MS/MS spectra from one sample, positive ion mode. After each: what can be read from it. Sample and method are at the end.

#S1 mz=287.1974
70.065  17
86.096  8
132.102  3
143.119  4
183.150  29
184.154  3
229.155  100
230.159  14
C14H27N2O4+; most likely C14H26N2O4 as [M+H]+. No structure assigned. Class: Carboxylic acids and derivatives. RT = 7.2 min.
Peak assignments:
70.065 C4H8N+
86.096 C5H12N+
183.150 C10H19N2O+ loss of C4H8O3
229.155 C11H21N2O3+ loss of C3H6O

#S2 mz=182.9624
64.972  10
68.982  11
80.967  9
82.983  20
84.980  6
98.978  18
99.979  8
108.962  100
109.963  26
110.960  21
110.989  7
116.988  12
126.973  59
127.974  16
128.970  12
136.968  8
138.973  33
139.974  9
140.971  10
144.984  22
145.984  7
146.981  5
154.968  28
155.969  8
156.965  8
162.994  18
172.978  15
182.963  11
Reads as inorganic or metal-containing ion. RT = 1.1 min

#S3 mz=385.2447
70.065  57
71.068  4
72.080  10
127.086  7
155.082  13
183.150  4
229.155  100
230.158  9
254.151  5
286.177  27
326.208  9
C18H33N4O5+; most likely C18H32N4O5 as [M+H]+. No structure assigned. Class: Polypeptides. A better scan would help confirm this. RT = 7.6 min.
Possible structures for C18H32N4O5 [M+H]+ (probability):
CCC(C)C(NC(=O)C1CCCN1)C(=O)NC(C(=O)NCC(=O)O)C(C)C (in silico) 11%
CC(C)CC(NC(=O)C1CCCN1)C(=O)NC(C(=O)NCC(=O)O)C(C)C (in silico) 6%
something else 83%
Peak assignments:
70.065 C4H8N+
72.080 C4H10N+
127.086 C6H11N2O+
155.082 C7H11N2O2+
229.155 C11H21N2O3+ loss of C7H12N2O2
254.151 C12H20N3O3+ loss of C6H13NO2
286.177 C13H24N3O4+ loss of C5H9NO
326.208 C16H28N3O4+ loss of C2H5NO

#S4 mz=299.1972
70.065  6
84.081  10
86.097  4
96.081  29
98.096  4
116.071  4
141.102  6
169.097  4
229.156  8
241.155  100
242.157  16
Tentative formulas, best first: C15H27N2O4+ (score 0.64, explains 89%). Top candidate: [M+H]+ of C15H26N2O4. Under C15H27N2O4+: fragments: 241.155 C12H21N2O3+, 229.156 C11H21N2O3+, 169.097 C8H13N2O2+, 141.102 C7H13N2O+, 116.071 C5H10NO2+, 96.081 C6H10N+, 84.081 C5H10N+, 70.065 C4H8N+. RT = 6.5 min

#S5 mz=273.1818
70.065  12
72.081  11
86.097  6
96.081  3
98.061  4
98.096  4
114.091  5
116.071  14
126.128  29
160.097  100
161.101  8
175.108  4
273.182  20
C13H25N2O4+; most likely C13H24N2O4 as [M+H]+. No structure assigned. Class: Carboxylic acids and derivatives. A better scan would help confirm this. RT = 6.1 min.
Possible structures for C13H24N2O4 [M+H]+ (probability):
CCC(CC(C)=O)NCC(=O)NC(C(=O)O)C(C)C (in silico) 11%
something else 89%
Peak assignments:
70.065 C4H8N+
72.081 C4H10N+
86.097 C5H12N+ loss of C8H13NO4
98.061 C5H8NO+ loss of C8H17NO3
114.091 C6H12NO+ loss of C7H13NO3
116.071 C5H10NO2+ loss of C8H15NO2
126.128 C8H16N+ loss of C5H9NO4
160.097 C7H14NO3+ loss of C6H11NO
273.182 C13H25N2O4+ (precursor)

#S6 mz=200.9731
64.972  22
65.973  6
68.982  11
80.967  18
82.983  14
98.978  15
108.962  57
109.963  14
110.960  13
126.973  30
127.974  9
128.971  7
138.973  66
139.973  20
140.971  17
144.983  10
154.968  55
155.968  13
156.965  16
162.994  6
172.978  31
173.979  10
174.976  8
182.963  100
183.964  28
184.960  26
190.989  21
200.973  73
Reads as inorganic or metal-containing ion. RT = 1.1 min

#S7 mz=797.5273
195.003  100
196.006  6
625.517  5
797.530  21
C42H79NaO10P+; most likely C42H79O10P as [M+Na]+. No structure assigned. Class: Glycerophospholipids. A better scan would help confirm this. RT = 16.2 min.
Peak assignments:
195.003 C3H9NaO6P+
797.530 C42H79NaO10P+ (precursor)

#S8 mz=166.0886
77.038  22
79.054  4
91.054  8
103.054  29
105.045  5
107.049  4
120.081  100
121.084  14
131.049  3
No annotation. RT = 3.3 min

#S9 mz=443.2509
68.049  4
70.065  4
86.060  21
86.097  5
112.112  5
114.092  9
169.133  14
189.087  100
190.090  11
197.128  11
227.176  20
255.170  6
Small ions: 86.097 C5H12N+, 86.060 C4H8NO+. Tentative formulas, best first: C20H35N4O7+ (score 0.14, explains 93%). RT = 6.6 min

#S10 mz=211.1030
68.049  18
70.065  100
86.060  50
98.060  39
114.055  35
Small ions: 68.049 C4H6N+. RT = 4.6 min

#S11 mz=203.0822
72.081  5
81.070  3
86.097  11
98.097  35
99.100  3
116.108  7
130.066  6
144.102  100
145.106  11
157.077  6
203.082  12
Small ions: 130.066 C9H8N+. RT = 2.4 min

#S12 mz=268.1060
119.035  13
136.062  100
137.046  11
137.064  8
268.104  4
Tentatively Adenosine, Nc1ncnc2c1ncn2C1OC(CO)C(O)C1O (C10H13N5O4, [M+H]+). Class: Purine nucleosides. RT = 2.3 min.
Possible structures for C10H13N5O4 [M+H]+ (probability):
Adenosine, Nc1ncnc2c1ncn2C1OC(CO)C(O)C1O 67%
something else 33%
Peak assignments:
136.062 C5H6N5+ loss of C5H8O4
137.046 C5H5N4O+ loss of C5H9NO3
268.104 C10H14N5O4+ (precursor)

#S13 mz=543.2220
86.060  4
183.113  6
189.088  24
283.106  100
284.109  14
Tentatively cyclo(-L-Phe-D-6-Hyp), O=C1C(Cc2ccccc2)N=C(O)C2(O)CCCN12 or a related isomer (C14H16N2O3, [2M+Na]+). Class: Carboxylic acids and derivatives. Another ion of the same compound would help confirm this. RT = 7.3 min.
Peak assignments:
86.060 C4H8NO+
183.113 C9H15N2O2+

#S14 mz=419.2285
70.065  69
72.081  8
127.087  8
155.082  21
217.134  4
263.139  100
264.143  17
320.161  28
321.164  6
Small ions: 72.081 C4H10N+, 70.065 C4H8N+. Tentative formulas, best first: C21H31N4O5+ (score 0.09, explains 89%). RT = 8.2 min

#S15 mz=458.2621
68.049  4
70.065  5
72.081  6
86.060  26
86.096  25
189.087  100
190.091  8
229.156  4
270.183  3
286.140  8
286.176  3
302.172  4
C20H36N5O7+; most likely C20H35N5O7 as [M+H]+. No structure assigned. RT = 6.8 min.
Peak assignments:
68.049 C4H6N+
70.065 C4H8N+
72.081 C4H10N+
86.060 C4H8NO+
86.096 C5H12N+
189.087 C7H13N2O4+
286.140 C12H20N3O5+ loss of C8H16N2O2

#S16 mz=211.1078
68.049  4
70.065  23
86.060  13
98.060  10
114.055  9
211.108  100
Tentatively Cyclic-Pro-hyp, O=C1C2CC(O)CN2C(=O)C2CCCN12 or a related isomer (C10H14N2O3, [M+H]+). Class: Carboxylic acids and derivatives. RT = 4.7 min.
Possible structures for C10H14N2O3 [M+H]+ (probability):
Cyclic-Pro-hyp, O=C1C2CC(O)CN2C(=O)C2CCCN12 61%
something else 39%
Peak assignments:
68.049 C4H6N+ loss of C6H9NO3
70.065 C4H8N+ loss of C6H7NO3
86.060 C4H8NO+ loss of C6H7NO2
98.060 C5H8NO+ loss of C5H7NO2
114.055 C5H8NO2+ loss of C5H7NO
211.108 C10H15N2O3+ (precursor)

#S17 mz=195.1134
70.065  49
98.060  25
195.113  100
Tentatively O=C1C2CCCN2C(=O)C2CCCN12 or a related isomer (C10H14N2O2, [M+H]+). RT = 6.1 min.
Possible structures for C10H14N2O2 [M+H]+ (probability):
O=C1C2CCCN2C(=O)C2CCCN12 68%
something else 32%
Peak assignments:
70.065 C4H8N+ loss of C6H7NO2
98.060 C5H8NO+ loss of C5H7NO
195.113 C10H15N2O2+ (precursor)

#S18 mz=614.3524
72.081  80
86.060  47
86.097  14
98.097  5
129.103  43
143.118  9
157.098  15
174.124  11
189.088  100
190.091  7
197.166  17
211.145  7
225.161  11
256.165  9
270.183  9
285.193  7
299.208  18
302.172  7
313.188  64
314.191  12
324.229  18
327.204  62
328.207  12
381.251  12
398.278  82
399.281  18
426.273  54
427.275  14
C27H48N7O9+; most likely C27H47N7O9 as [M+H]+. No structure assigned. RT = 7.7 min.
Peak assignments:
72.081 C4H10N+
86.060 C4H8NO+
86.097 C5H12N+
98.097 C6H12N+
129.103 C6H13N2O+
143.118 C7H15N2O+
157.098 C7H13N2O2+
174.124 C7H16N3O2+
197.166 C11H21N2O+
211.145 C11H19N2O2+
225.161 C12H21N2O2+
256.165 C12H22N3O3+
285.193 C13H25N4O3+
299.208 C14H27N4O3+
324.229 C17H30N3O3+

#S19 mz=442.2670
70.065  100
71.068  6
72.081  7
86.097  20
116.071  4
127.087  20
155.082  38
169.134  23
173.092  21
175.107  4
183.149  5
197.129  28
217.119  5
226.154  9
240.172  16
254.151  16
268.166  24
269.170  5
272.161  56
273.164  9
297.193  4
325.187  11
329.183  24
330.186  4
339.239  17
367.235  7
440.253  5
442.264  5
Tentatively CCC(C)C(N)C(=O)N1CCCC1C(=O)NCC(=O)NC(C(=O)NCC(=O)O)C(C)C or a related isomer (C20H35N5O6, [M+H]+). Class: Polypeptides. RT = 7.1 min.
Peak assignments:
70.065 C4H8N+
72.081 C4H10N+
86.097 C5H12N+
127.087 C6H11N2O+
155.082 C7H11N2O2+
169.134 C9H17N2O+
173.092 C7H13N2O3+
183.149 C10H19N2O+
197.129 C10H17N2O2+
217.119 C9H17N2O4+
226.154 C11H20N3O2+
240.172 C12H22N3O2+
254.151 C12H20N3O3+ loss of C8H16N2O3
268.166 C13H22N3O3+ loss of C7H14N2O3
272.161 C12H22N3O4+ loss of C8H14N2O2
325.187 C15H25N4O4+ loss of C5H11NO2
329.183 C14H25N4O5+ loss of C6H11NO
339.239 C17H31N4O3+ loss of C3H5NO3
367.235 C18H31N4O4+ loss of C2H5NO2
442.264 C20H36N5O6+ (precursor)

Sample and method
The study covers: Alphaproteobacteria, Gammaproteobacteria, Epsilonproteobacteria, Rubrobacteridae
Instrument: maXis
This injection: method: C18 reversed phase, positive ESI, maXis QToF; extract: acetone extract of biomass; material: bacterial cells
Title: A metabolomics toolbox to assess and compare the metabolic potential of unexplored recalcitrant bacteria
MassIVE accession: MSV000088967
